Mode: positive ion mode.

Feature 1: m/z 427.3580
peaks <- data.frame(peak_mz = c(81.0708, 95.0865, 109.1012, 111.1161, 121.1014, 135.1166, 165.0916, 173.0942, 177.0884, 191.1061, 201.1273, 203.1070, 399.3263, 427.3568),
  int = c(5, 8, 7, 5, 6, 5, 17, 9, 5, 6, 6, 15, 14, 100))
Best ion formula, uncertain: C29H47O2+. This scan alone may not settle the call. Observed at 10.5 min.
Ranked candidates for C29H46O2 [M+H]+: CC(C)=CCCC(C)=CCCC(C)CCCC1(C)CCc2c(C)c(O)c(C)c(C)c2O1, p=34%; something else, p=66%
Fragment ions: 427.3568 = precursor; 399.3263 = C27H43O2+ loss of C2H4; 203.1070 = C13H15O2+; 201.1273 = C14H17O+; 191.1061 = C12H15O2+; 177.0884 = C11H13O2+; 173.0942 = C12H13O+; 165.0916 = C10H13O2+; 135.1166 = C10H15+; 121.1014 = C9H13+; 111.1161 = C8H15+; 109.1012 = C8H13+; 95.0865 = C7H11+; 81.0708 = C6H9+

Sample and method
Source: Homo sapiens
Mass spectrometer: maXis
Preparation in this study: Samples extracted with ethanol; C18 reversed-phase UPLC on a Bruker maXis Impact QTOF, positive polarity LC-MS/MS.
This injection: clinical group: healthy late preterm infant; method: C18 RP-UPLC maXis Impact positive mode; material: feces
